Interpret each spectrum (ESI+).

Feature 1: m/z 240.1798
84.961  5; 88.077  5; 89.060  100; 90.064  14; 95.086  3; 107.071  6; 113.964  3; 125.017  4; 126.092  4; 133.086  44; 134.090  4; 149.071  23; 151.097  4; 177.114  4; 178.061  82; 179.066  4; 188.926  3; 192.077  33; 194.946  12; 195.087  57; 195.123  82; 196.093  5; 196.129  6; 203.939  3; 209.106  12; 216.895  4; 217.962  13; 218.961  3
Likely formula C10H22O5 ([M+NH4]+, ion C10H26NO5+). Some main peaks are unassigned, so the spectrum may be mixed. RT = 39 s

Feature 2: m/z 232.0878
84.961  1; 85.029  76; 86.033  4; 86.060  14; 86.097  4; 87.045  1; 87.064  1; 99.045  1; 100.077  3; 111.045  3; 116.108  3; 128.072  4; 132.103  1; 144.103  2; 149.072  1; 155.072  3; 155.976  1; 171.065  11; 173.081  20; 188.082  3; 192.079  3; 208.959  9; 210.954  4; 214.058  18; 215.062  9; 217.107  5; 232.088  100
Tentative composition C9H12N4NaO2+. The selected precursor is its M+1 isotope peak. RT = 40 s

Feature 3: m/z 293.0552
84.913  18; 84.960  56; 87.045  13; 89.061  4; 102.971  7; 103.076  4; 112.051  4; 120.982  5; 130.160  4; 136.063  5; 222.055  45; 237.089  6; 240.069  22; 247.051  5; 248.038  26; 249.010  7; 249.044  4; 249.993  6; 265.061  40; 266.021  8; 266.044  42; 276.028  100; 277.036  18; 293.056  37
Likely iron adduct ion: FeC10H18N2O3Na+. RT = 39 s

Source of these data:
Sample origin: Homo sapiens
Instrument: Q Exactive
Preparation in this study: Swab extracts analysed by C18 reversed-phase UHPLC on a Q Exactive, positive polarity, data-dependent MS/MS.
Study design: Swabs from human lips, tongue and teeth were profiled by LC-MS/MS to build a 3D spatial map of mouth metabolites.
Material: mouth swab
Method: C18 RP-UHPLC, Q Exactive, positive mode
Dataset: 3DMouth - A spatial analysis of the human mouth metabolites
